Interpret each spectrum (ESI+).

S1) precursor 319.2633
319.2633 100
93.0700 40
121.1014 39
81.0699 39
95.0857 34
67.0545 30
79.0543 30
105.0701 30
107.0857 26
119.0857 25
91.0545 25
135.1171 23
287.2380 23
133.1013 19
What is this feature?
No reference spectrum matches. No formula scored well. Neutral losses: CH4O to 287.2380. Low-mass fragments fit 135.1171 C10H15+, 133.1013 C10H13+, 121.1014 C9H13+, 119.0857 C9H11+, 107.0857 C8H11+, 105.0701 C8H9+, 95.0857 C7H11+, 93.0700 C7H9+, 91.0545 C7H7+, 81.0699 C6H9+, 79.0543 C6H7+, 67.0545 C5H7+. Possible markers: 91.0545 (benzyl or tropylium). Observed at 1.1 min.

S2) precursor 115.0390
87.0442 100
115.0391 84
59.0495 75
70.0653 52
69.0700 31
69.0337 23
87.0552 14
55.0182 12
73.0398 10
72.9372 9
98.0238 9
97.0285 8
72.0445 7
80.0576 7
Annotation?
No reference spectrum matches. No formula scored well. Neutral losses: CO to 87.0442, CH2O2 to 69.0337, C2H4O2 to 55.0182. Low-mass fragments fit 97.0285 C5H5O2+, 87.0442 C4H7O2+, 73.0398 C2H5N2O+, 69.0337 C4H5O+, 59.0495 C3H7O+, 55.0182 C3H3O+. Observed at 1.3 min.

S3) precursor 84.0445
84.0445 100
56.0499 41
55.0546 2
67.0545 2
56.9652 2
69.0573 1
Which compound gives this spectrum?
Ion C4H6NO+, likely [M+H]+ of C4H5NO; structure open. Estimated probability 0.80. Observed at 1.1 min.
Annotated peaks: 84.0445 = C4H6NO+ (precursor); 56.0499 = C3H6N+

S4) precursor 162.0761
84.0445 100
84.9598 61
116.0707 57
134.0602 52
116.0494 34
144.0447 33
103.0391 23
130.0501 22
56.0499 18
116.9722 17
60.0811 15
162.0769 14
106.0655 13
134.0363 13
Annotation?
[M+H]+ of C6H11NO4; best candidate, uncertain: Glutamic acid gamma methyl ester, COC(=O)CCC(N)C(=O)O. Observed at 1.3 min.

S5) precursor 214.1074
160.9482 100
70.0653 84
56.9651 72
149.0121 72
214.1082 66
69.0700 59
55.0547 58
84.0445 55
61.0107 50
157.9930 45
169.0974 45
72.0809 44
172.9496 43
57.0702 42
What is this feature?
Ion formula probably C10H16NO4+. Observed at 1.4 min.

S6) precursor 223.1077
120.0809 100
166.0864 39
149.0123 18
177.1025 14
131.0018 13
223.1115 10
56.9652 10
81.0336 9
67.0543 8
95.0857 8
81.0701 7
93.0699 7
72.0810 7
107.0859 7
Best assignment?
Likely Glycyl-phenylalanine, NCC(=O)NC(Cc1ccccc1)C(=O)O or a close isomer (C11H14N2O3, [M+H]+). Class: Carboxylic acids and derivatives. Estimated probability 0.84. Observed at 1.3 min.
Annotated peaks: 177.1025 = C10H13N2O+; 166.0864 = C9H12NO2+; 120.0809 = C8H10N+; 107.0859 = C8H11+; 95.0857 = C7H11+; 93.0699 = C7H9+; 81.0701 = C6H9+; 81.0336 = C5H5O+; 72.0810 = C4H10N+; 67.0543 = C5H7+
Possible structures for C11H14N2O3 [M+H]+ (probability): 84% Glycyl-phenylalanine, NCC(=O)NC(Cc1ccccc1)C(=O)O; 16% other

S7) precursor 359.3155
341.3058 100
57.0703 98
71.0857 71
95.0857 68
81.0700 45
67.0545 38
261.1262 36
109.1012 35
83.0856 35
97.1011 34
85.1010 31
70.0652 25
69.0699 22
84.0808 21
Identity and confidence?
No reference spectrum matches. No formula scored well. Neutral losses: H2O to 341.3058. Low-mass fragments fit 109.1012 C8H13+, 97.1011 C7H13+, 95.0857 C7H11+, 85.1010 C6H13+, 84.0808 C5H10N+, 83.0856 C6H11+, 81.0700 C6H9+, 71.0857 C5H11+, 70.0652 C4H8N+, 69.0699 C5H9+, 67.0545 C5H7+, 57.0703 C4H9+. Possible markers: 84.0808 (lysine or pipecolate immonium), 70.0652 (proline immonium). Observed at 1.2 min.

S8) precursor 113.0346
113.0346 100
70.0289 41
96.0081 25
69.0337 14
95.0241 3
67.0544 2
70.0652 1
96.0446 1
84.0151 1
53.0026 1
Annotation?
[M+H]+ of C4H4N2O2; a weak lead is Uracil, O=c1cc[nH]c(=O)[nH]1 or something close to it. Class: Diazines. Estimated probability 0.58. Observed at 1.2 min.
Annotated peaks: 113.0346 = C4H5N2O2+ (precursor); 96.0081 = C4H2NO2+; 95.0241 = C4H3N2O+; 70.0289 = C3H4NO+
Possible structures for C4H4N2O2 [M+H]+ (probability): 44% Uracil, O=c1cc[nH]c(=O)[nH]1; 56% other

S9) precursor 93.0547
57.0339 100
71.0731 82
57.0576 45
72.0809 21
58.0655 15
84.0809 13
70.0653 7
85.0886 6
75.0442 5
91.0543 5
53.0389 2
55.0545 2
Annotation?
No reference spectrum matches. No formula scored well. Neutral losses: 2 H2O to 57.0339. Low-mass fragments fit 75.0442 C3H7O2+, 70.0653 C4H8N+, 58.0655 C3H8N+. Observed at 1.0 min.

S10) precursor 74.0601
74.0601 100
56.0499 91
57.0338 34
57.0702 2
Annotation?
[M+H]+ of C3H7NO; best candidate, uncertain: Aminoacetone, CC(=O)CN. Estimated probability 0.52. Observed at 1.2 min.
Annotated peaks: 74.0601 = C3H8NO+ (precursor); 57.0338 = C3H5O+; 56.0499 = C3H6N+
Possible structures for C3H7NO [M+H]+ (probability): 52% Aminoacetone, CC(=O)CN; 48% other

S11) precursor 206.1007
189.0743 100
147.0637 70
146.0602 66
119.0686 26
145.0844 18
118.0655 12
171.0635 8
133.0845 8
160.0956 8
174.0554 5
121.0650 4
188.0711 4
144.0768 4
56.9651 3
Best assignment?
Ion formula C11H13N2O2+; adduct and structure open. What was isolated is the M+1 isotope of that ion. Observed at 1.2 min.

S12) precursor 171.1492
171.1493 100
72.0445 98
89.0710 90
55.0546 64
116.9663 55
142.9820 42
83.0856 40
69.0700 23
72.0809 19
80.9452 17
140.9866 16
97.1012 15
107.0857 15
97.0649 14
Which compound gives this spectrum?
Ion C9H19N2O+, likely [M+H]+ of C9H18N2O; structure open. Estimated probability 0.83. Observed at 1.1 min.
Annotated peaks: 171.1493 = C9H19N2O+ (precursor); 107.0857 = C8H11+; 97.1012 = C7H13+; 97.0649 = C6H9O+; 89.0710 = C3H9N2O+; 83.0856 = C6H11+; 72.0809 = C4H10N+; 72.0445 = C3H6NO+; 69.0700 = C5H9+; 55.0546 = C4H7+
Possible structures for C9H18N2O [M+H]+ (probability): 26% 3-Cyclohexyl-1,1-dimethylurea, CN(C)C(=O)NC1CCCCC1; 74% other

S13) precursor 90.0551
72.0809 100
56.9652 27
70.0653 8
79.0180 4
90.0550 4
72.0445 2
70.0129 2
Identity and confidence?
Ion formula C3H8NO2+; adduct and structure open. Much of the strong signal is not assigned to this ion. Observed at 1.0 min.

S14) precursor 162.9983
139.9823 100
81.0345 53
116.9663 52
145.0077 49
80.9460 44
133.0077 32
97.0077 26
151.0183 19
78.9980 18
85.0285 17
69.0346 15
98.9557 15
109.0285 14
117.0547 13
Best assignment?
Reads as inorganic or metal-containing ion. This scan alone may not settle the call. Estimated probability 0.78. Observed at 1.2 min.

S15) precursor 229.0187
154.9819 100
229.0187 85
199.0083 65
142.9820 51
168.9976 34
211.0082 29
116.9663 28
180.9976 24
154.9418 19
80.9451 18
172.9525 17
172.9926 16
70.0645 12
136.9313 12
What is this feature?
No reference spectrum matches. No formula scored well. Neutral losses: H2O to 211.0082, CH2O to 199.0083, C2H4O2 to 168.9976. Observed at 1.1 min.

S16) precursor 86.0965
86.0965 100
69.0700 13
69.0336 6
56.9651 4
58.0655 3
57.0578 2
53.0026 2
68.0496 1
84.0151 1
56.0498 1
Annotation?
Ion C5H12N+, likely [M+H]+ of C5H11N; structure open. Estimated probability 0.80. Observed at 1.0 min.
Annotated peaks: 86.0965 = C5H12N+ (precursor); 69.0700 = C5H9+; 58.0655 = C3H8N+; 56.0498 = C3H6N+

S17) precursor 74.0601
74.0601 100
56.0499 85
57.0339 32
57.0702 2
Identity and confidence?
[M+H]+ of C3H7NO; best candidate, uncertain: Aminoacetone, CC(=O)CN. Estimated probability 0.52. Observed at 1.3 min.
Annotated peaks: 74.0601 = C3H8NO+ (precursor); 57.0339 = C3H5O+; 56.0499 = C3H6N+
Possible structures for C3H7NO [M+H]+ (probability): 52% Aminoacetone, CC(=O)CN; 48% other

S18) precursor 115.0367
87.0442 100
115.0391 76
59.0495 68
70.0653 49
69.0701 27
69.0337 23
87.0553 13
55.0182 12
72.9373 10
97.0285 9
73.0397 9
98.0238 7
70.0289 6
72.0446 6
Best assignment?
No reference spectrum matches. No formula scored well. Low-mass fragments fit 73.0397 C2H5N2O+, 70.0289 C3H4NO+, 59.0495 C3H7O+. Observed at 1.4 min.

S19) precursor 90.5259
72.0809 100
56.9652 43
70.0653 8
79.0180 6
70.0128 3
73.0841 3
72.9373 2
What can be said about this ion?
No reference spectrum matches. No formula scored well. Observed at 1.1 min.

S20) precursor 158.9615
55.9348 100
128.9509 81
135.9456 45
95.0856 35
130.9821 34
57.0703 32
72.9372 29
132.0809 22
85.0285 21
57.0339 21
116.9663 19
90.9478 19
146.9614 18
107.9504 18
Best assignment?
Likely iron adduct ion: FeC3H5NO3+. This scan alone may not settle the call. Estimated probability 0.95. Observed at 1.2 min.

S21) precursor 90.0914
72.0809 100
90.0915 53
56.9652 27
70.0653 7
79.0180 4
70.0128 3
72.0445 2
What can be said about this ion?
[M+H]+ of C4H11NO; a weak lead is Dimethylethanolamine, CN(C)CCO or something close to it. Class: Organonitrogen compounds. Estimated probability 0.51. Observed at 1.1 min.
Annotated peaks: 90.0915 = C4H12NO+ (precursor); 72.0809 = C4H10N+
Possible structures for C4H11NO [M+H]+ (probability): 49% Dimethylethanolamine, CN(C)CCO; 51% other

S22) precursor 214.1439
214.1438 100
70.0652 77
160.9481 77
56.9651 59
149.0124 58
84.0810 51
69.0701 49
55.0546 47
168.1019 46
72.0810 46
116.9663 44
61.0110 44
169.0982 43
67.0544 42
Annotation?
Ion formula probably C11H20NO3+. This scan alone may not settle the call. Observed at 1.3 min.

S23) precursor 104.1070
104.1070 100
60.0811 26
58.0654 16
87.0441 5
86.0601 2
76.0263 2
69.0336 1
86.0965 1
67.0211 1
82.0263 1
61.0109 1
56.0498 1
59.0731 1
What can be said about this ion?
Likely Choline, C[N+](C)(C)CCO (C5H14NO, [M]+). Class: Organonitrogen compounds. Estimated probability 0.77. Observed at 1.0 min.
Annotated peaks: 104.1070 = C5H14NO+ (precursor); 60.0811 = C3H10N+ protonated trimethylamine; 58.0654 = C3H8N+ dimethyliminium
Possible structures for C5H14NO [M]+ (probability): 77% Choline, C[N+](C)(C)CCO; 23% other

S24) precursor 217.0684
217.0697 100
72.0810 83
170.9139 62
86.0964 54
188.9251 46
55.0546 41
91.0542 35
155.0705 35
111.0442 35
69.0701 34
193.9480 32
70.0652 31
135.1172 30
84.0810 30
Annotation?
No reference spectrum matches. No formula scored well. Low-mass fragments fit 91.0542 C7H7+, 70.0652 C4H8N+, 55.0546 C4H7+. Possible markers: 91.0542 (benzyl or tropylium), 70.0652 (proline immonium). Observed at 1.1 min.

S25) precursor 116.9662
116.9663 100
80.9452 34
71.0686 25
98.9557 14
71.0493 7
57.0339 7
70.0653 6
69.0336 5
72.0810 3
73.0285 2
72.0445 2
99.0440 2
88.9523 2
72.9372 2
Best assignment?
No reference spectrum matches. No formula scored well. Neutral losses: H2O to 98.9557, 2 H2O to 80.9452. Observed at 1.4 min.

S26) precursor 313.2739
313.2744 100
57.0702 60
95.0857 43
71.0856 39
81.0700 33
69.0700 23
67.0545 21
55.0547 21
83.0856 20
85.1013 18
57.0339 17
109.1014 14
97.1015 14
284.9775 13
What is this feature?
Probably MG 16:0, C19H38O4, as [M+H-H2O]+. Estimated probability 0.88. Observed at 1.3 min.
Annotated peaks: 313.2744 = C19H37O3+ (precursor); 109.1014 = C8H13+; 97.1015 = C7H13+; 95.0857 = C7H11+; 85.1013 = C6H13+; 83.0856 = C6H11+; 81.0700 = C6H9+; 71.0856 = C5H11+; 69.0700 = C5H9+; 67.0545 = C5H7+; 57.0702 = C4H9+; 57.0339 = C3H5O+; 55.0547 = C4H7+

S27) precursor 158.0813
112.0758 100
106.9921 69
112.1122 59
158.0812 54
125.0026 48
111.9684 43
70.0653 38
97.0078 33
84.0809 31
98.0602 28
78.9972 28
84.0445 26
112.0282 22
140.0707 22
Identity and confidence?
Ion formula C7H12NO3+; adduct and structure open. Observed at 1.3 min.

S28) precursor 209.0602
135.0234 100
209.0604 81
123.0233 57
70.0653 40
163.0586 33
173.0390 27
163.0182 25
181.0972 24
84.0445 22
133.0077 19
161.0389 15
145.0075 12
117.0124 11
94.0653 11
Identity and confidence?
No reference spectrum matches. No formula scored well. Neutral losses: 2 H2O to 173.0390, C2H6O to 163.0182. Low-mass fragments fit 94.0653 C6H8N+, 84.0445 C4H6NO+, 70.0653 C4H8N+. Possible markers: 84.0445 (glutamate or glutamine fragment), 70.0653 (proline immonium). Observed at 1.0 min.

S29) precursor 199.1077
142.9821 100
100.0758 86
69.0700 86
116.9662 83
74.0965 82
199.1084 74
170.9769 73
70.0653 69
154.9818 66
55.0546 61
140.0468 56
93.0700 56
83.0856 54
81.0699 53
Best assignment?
Ion formula probably C9H15N2O3+. Estimated probability 0.79. Observed at 1.1 min.
Annotated peaks: 199.1084 = C9H15N2O3+ (precursor); 140.0468 = C7H8O3+•; 100.0758 = C5H10NO+; 93.0700 = C7H9+; 83.0856 = C6H11+; 81.0699 = C6H9+; 74.0965 = C4H12N+; 70.0653 = C4H8N+; 69.0700 = C5H9+; 55.0546 = C4H7+
Possible structures for C9H14N2O3 [M+H]+ (probability): 10% Metharbital, CCC1(CC)C(=O)NC(=O)N(C)C1=O; 90% other

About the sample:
Source: Mus musculus
MS platform: Q Exactive
Study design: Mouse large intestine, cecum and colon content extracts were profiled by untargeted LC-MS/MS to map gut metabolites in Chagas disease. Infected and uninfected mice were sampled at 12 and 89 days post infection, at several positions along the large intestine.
Sample: method: reverse phase C8, positive ESI, Q Exactive Plus, ddMS2; time: 12 days post infection; treatment: Trypanosoma cruzi infection; material: large intestine tissue; setting: 2.5 cm from anus; health: Chagas disease
Study: Mice GIMap Large-Intestine Positive
Repository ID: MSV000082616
